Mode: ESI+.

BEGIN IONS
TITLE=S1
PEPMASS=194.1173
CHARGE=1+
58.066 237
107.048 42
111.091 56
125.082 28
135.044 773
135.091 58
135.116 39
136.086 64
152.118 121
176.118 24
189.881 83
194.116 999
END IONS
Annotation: Ion C11H16NO2+, likely [M+H]+ of C11H15NO2; structure open. This scan alone may not settle the call. Retention 11.8 min.
Peak assignments: m/z 58.066 C3H8N+; m/z 107.048 C7H7O+; m/z 135.044 C8H7O2+; m/z 135.116 C10H15+; m/z 194.116 C11H16NO2+ (precursor)

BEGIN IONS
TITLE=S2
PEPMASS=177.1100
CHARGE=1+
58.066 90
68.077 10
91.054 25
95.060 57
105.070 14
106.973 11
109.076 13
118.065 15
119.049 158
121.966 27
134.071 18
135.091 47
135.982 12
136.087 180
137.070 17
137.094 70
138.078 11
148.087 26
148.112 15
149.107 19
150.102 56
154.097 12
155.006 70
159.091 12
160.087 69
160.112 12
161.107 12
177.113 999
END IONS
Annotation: Fragments with one fitting formula: 109.076 C6H9N2+, 95.060 C5H7N2+, 58.066 C3H8N+. Retention 11.8 min.

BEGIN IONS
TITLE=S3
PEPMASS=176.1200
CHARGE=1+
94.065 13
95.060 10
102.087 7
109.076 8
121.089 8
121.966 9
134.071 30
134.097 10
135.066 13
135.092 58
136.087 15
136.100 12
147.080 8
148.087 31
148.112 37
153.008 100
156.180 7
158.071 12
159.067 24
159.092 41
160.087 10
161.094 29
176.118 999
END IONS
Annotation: Best ion formula, uncertain: C10H14N3+. Retention 11.8 min.
Peak assignments: m/z 94.065 C6H8N+; m/z 95.060 C5H7N2+; m/z 109.076 C6H9N2+; m/z 134.071 C7H8N3+; m/z 134.097 C9H12N+; m/z 135.092 C8H11N2+; m/z 136.087 C7H10N3+; m/z 136.100 C8H12N2+•; m/z 148.087 C8H10N3+; m/z 159.092 C10H11N2+; m/z 160.087 C9H10N3+; m/z 161.094 C9H11N3+•; m/z 176.118 C10H14N3+ (precursor)

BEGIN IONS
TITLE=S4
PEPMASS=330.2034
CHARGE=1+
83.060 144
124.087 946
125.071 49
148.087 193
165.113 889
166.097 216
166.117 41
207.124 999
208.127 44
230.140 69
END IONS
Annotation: Formula candidates: C16H24N7O+ (89% of fragment height). Fragments with one fitting formula: 166.097 C8H12N3O+, 165.113 C8H13N4+, 124.087 C6H10N3+, 83.060 C4H7N2+. Retention 11.8 min.

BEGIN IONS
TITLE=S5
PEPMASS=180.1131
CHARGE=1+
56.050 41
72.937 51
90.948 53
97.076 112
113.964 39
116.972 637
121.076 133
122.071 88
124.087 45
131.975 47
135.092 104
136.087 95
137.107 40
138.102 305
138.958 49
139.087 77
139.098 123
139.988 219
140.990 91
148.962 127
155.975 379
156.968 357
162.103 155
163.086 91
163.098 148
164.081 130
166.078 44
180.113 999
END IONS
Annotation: Best ion formula, uncertain: C9H14N3O+. This scan alone may not settle the call. Retention 11.8 min.

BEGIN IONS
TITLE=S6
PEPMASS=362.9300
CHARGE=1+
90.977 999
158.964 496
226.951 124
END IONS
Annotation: Likely salt cluster ion: C2H9O10SNa6+. Retention 11.8 min.

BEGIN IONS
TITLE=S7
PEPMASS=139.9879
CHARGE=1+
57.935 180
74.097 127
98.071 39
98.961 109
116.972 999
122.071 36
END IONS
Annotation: Likely nickel adduct ion: NiC4H6N2+. Retention 11.8 min.

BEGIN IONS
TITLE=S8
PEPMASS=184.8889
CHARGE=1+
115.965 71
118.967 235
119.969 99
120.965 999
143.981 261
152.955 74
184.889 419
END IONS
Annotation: Reads as inorganic or metal-containing ion. Retention 11.8 min.

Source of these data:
Organism or sample type: Mus musculus
Instrument: Q Exactive
Preparation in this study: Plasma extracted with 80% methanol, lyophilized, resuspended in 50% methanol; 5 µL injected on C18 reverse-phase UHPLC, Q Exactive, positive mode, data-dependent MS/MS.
Treatment: vehicle (borate-buffered saline)
Method: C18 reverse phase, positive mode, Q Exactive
Material: blood plasma
Strain: C57BL/6N
Time: day 64
Social defeat: yes
Setting: chronic disruption of rhythms
Latitude and longitude as deposited: 40.10 N, 107.25 W
Study: ONR Primary - plasma
Repository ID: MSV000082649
